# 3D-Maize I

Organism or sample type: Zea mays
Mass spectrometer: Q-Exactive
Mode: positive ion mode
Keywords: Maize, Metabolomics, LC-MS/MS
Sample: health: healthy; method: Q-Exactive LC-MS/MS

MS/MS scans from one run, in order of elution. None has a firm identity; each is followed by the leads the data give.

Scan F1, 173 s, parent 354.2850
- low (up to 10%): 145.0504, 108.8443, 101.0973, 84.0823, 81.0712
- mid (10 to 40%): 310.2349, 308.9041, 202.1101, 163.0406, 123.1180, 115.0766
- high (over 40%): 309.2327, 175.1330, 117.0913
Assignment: C17H40NO6+; most likely C17H36O6 as [M+NH4]+. No structure assigned. Likely class: Organooxygen compounds. A better scan would help confirm this.
Fragment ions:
  175.1330: C9H19O3+
  145.0504: C6H9O4+
  123.1180: C9H15+
  117.0913: C6H13O2+
  115.0766: C6H11O2+
  101.0973: C6H13O+
Structure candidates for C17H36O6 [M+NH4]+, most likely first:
  CCOCC(C)OCC(C)OCC(C)OCC(C)OCC(C)O: 38%
  CCOC(C)COC(C)COC(C)COC(C)COC(C)CO: 10%
  CCOCCCOCCCOCCCOCCCOCCCO (in silico): 3%
  something else: 49%

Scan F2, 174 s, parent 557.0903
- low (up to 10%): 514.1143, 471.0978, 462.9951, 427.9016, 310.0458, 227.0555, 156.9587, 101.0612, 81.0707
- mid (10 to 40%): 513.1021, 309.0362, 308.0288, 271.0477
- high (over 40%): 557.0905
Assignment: Ion formula C24H22NaO14+; adduct and structure open. A better scan would help confirm this.

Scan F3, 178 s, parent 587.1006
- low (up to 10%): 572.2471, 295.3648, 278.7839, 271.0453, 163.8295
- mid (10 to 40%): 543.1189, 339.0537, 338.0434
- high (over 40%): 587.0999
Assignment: Likely Isorhamnetin 3-(6''-malonylglucoside), COc1cc(-c2oc3cc(O)cc(O)c3c(=O)c2OC2OC(COC(=O)CC(=O)O)C(O)C(O)C2O)ccc1O or a close isomer (C25H24O15, [M+Na]+). A better scan would help confirm this.
Fragment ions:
  587.0999: precursor
  339.0537: C9H16NaO12+
  338.0434: C18H10O7+•
  271.0453: C11H11O8+
Structure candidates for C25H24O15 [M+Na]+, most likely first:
  Isorhamnetin 3-(6''-malonylglucoside), COc1cc(-c2oc3cc(O)cc(O)c3c(=O)c2OC2OC(COC(=O)CC(=O)O)C(O)C(O)C2O)ccc1O: 15%
  something else: 85%

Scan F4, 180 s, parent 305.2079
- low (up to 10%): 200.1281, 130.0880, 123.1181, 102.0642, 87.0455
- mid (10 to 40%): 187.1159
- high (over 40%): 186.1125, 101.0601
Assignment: Fragments with one fitting formula: 101.0601 C5H9O2+. Candidate ion formulas, none certain: C14H29N2O5+ (53% of fragment height).

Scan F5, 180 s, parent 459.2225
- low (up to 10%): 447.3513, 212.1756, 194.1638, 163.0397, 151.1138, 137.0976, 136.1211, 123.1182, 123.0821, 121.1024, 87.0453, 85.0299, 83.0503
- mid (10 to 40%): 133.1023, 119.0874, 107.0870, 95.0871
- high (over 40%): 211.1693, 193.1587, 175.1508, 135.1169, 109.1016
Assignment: C22H35O10+; most likely C22H34O10 as [M+H]+. No structure assigned. A better scan would help confirm this.
Fragment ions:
  211.1693: C13H23O2+
  193.1587: C13H21O+
  163.0397: C9H7O3+
  135.1169: C10H15+
  133.1023: C10H13+
  123.1182: C9H15+
  121.1024: C9H13+
  109.1016: C8H13+
  87.0453: C4H7O2+
  83.0503: C5H7O+

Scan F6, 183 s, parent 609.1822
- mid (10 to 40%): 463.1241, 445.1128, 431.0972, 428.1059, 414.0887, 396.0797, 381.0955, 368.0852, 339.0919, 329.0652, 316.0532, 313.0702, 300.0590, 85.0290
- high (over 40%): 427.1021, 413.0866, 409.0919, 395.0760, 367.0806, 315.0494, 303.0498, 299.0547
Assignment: Ion formula C28H33O15+; adduct and structure open.

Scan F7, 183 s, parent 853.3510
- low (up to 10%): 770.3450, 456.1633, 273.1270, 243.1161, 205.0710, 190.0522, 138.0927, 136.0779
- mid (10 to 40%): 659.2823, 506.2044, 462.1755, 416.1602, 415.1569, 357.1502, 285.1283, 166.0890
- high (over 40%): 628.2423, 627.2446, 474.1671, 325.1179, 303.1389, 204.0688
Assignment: C42H53N4O15+; most likely C42H52N4O15 as [M+H]+. No structure assigned. Likely class: Tetrapyrroles and derivatives.
Fragment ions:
  659.2823: C33H43N2O12+
  628.2423: C32H38NO12+
  506.2044: C25H32NO10+
  474.1671: C26H24N3O6+
  456.1633: C19H26N3O10+
  416.1602: C24H22N3O4+
  325.1179: C15H19NO7+•
  303.1389: C21H19O2+
  285.1283: C21H17O+
  204.0688: C14H8N2+•
  138.0927: C8H12NO+

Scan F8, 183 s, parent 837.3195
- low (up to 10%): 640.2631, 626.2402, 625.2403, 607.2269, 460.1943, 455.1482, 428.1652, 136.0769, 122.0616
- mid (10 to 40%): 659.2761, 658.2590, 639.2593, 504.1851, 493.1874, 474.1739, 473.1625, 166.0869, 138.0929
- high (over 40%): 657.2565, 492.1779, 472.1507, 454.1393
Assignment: C41H49N4O15+; most likely C41H48N4O15 as [M+H]+. No structure assigned.
Fragment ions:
  626.2402: C36H36NO9+
  625.2403: C32H37N2O11+
  607.2269: C27H35N4O12+
  504.1851: C20H30N3O12+
  492.1779: C26H26N3O7+
  474.1739: C19H28N3O11+
  472.1507: C26H22N3O6+
  460.1943: C19H30N3O10+
  428.1652: C30H22NO2+
  166.0869: C9H12NO2+
  136.0769: C8H10NO+

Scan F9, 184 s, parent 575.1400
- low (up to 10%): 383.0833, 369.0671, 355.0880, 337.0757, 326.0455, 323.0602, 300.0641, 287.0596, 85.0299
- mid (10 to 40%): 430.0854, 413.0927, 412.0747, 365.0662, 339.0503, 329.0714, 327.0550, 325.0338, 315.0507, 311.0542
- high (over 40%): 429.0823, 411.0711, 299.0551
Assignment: C27H27O14+; most likely C27H26O14 as [M+H]+. No structure assigned. Likely class: Flavonoids.
Fragment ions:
  429.0823: C21H17O10+
  411.0711: C21H15O9+
  383.0833: C13H19O13+
  369.0671: C12H17O13+
  365.0662: C20H13O7+
  355.0880: C12H19O12+
  339.0503: C18H11O7+
  329.0714: C10H17O12+
  315.0507: C16H11O7+
  299.0551: C16H11O6+

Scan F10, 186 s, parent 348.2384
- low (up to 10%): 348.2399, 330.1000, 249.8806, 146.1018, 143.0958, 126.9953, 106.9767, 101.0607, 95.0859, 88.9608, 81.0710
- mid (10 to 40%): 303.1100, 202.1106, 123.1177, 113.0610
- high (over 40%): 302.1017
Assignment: Fragments with one fitting formula: 123.1177 C9H15+, 95.0859 C7H11+.

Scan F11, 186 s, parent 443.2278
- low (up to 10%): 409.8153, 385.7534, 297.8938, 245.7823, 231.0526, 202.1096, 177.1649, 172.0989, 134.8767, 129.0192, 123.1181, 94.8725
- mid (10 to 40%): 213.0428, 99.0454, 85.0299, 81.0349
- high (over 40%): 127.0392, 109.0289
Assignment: Tentative composition C22H35O9+. This ion alone may not settle the call.
Fragment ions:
  129.0192: C5H5O4+
  127.0392: C6H7O3+
  123.1181: C9H15+
  109.0289: C6H5O2+
  99.0454: C5H7O2+

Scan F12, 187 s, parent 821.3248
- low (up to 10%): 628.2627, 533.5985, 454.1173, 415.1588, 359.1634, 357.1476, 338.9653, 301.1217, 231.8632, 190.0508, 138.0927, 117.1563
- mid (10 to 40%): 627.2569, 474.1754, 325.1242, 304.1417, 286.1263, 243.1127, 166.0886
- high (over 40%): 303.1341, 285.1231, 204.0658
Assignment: C41H49N4O14+; most likely C41H48N4O14 as [M+H]+. No structure assigned. Likely class: Tetrapyrroles and derivatives.
Fragment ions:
  627.2569: C32H39N2O11+
  415.1588: C14H27N2O12+
  304.1417: C16H20N2O4+•
  303.1341: C16H19N2O4+
  243.1127: C14H15N2O2+
  204.0658: C11H10NO3+
  190.0508: C10H8NO3+
  138.0927: C8H12NO+
Structure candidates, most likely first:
  COC(=O)C1C(=O)c2c([nH]c(Cc3[nH]c(C=O)c(C)c3CCOC3OC(CO)C(O)C(O)C3O)c2C)C1c1[nH]c(C=C2NC(=O)C(C3CO3)=C2C)c(C)c1CCC(=O)O as [M+H]+ (in silico): 10%
  Ep-PxB-2, COC(=O)C1C(=O)c2c([nH]c(Cc3[nH]c(C=O)c(C)c3CCOC3OC(CO)C(O)C(O)C3O)c2C)C1c1[nH]c(C=C2NC(=O)C(C(O)CO)=C2C)c(C)c1CCC(=O)O as [M+H-H2O]+: 4%
  COC(=O)C1C(=O)c2c([nH]c(Cc3[nH]c(C=O)c(C)c3CCOC3OC(CO)C=C(O)C3O)c2C)C1c1[nH]c(C=C2NC(=O)C(C(O)CO)=C2C)c(C)c1CCC(=O)O as [M+H]+ (in silico): 3%
  something else: 83%

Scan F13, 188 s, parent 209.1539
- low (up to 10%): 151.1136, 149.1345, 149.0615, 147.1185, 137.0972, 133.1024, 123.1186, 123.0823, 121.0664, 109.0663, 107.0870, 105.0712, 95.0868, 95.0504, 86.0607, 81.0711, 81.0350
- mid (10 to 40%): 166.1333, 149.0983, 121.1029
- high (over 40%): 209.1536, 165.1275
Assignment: Ion formula C13H21O2+; adduct and structure open. A better scan would help confirm this.
Fragment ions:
  209.1536: precursor
  165.1275: C11H17O+
  105.0712: C8H9+
  95.0868: C7H11+

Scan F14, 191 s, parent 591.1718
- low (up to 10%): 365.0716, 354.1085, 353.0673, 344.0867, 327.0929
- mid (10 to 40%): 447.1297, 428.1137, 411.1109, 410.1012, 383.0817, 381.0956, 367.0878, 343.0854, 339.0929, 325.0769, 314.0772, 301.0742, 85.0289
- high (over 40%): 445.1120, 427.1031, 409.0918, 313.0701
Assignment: C28H31O14+; most likely C28H30O14 as [M+H]+. No structure assigned. Likely class: Flavonoids.
Fragment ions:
  447.1297: C22H23O10+
  427.1031: C22H19O9+
  410.1012: C22H18O8+•
  409.0918: C22H17O8+
  367.0878: C13H19O12+
  365.0716: C13H17O12+
  353.0673: C19H13O7+
  339.0929: C12H19O11+
  327.0929: C11H19O11+
  325.0769: C11H17O11+
  85.0289: C4H5O2+
Structure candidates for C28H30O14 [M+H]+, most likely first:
  COc1cc(-c2cc(=O)c3c(O)c(C4OC(C)C(O)C(=O)C4OC4OC(C)C(O)C(O)C4O)c(O)cc3o2)ccc1O (in silico): 13%
  something else: 87%

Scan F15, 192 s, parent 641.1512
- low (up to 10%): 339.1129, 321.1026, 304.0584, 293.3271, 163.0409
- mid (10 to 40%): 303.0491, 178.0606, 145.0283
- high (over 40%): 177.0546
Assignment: Tentatively Quercetin-3-O-(6"-feruloyl)-.beta.-galactopyranoside, COc1cc(C=CC(=O)OCC2OC(Oc3c(-c4ccc(O)c(O)c4)oc4cc(O)cc(O)c4c3=O)C(O)C(O)C2O)ccc1O or a related isomer (C31H28O15, [M+H]+). Likely class: Flavonoids.
Fragment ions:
  177.0546: C10H9O3+
  145.0283: C9H5O2+
Structure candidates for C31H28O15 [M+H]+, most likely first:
  Quercetin-3-O-(6"-feruloyl)-.beta.-galactopyranoside, COc1cc(C=CC(=O)OCC2OC(Oc3c(-c4ccc(O)c(O)c4)oc4cc(O)cc(O)c4c3=O)C(O)C(O)C2O)ccc1O: 15%
  something else: 85%
